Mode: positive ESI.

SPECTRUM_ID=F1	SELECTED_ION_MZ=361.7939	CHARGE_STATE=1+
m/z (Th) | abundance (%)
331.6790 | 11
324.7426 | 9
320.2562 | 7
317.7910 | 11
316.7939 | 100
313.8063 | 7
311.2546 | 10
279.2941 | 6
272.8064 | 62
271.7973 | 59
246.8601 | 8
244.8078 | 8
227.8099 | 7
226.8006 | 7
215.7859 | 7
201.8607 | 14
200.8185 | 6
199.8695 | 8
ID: Reads as inorganic or metal-containing ion.

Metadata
Source: Homo sapiens
Acquired on: 6545 Q-TOF LC/MS
Dataset: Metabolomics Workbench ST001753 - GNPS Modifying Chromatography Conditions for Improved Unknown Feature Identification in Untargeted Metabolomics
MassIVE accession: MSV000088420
